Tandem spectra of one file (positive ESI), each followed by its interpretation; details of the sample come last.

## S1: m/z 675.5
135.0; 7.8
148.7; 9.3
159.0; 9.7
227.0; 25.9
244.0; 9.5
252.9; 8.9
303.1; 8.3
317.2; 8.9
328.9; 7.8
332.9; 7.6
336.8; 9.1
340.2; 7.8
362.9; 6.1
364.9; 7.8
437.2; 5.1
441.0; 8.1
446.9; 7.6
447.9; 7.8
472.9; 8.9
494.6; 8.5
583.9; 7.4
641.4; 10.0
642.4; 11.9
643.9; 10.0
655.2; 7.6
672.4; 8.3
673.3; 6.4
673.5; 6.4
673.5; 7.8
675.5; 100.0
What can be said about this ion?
Composition C34H68NaO11+; not identified further. This ion alone may not settle the call. Retention 494 s.

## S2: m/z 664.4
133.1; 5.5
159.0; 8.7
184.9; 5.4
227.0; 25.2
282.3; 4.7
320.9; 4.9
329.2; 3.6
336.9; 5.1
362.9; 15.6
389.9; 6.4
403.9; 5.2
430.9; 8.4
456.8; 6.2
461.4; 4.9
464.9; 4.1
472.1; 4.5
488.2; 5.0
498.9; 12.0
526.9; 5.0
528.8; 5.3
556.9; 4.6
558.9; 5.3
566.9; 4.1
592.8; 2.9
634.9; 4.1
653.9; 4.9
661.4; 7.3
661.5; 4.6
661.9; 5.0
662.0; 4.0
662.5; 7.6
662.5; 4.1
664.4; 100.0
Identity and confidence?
Best ion formula, uncertain: C32H67KNO10+. This ion alone may not settle the call. Retention 520 s.

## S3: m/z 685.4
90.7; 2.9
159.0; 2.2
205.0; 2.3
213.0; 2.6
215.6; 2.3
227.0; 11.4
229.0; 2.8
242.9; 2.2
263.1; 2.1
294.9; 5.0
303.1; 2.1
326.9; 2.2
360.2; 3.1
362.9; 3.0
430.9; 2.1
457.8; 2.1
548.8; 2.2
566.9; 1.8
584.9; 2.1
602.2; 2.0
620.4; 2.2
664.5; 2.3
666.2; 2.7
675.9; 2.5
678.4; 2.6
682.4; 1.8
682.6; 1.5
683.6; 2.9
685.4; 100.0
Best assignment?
Composition C42H63NaO4P+; not identified further. This ion alone may not settle the call. Retention 540 s.

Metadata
Organism or sample type: Cyanobacteria
Acquired on: maXis
Preparation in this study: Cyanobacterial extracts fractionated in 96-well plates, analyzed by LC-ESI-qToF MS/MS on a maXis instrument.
Method: LC-ESI-qToF MS/MS, maXis
Title: Cyanobacteria
MassIVE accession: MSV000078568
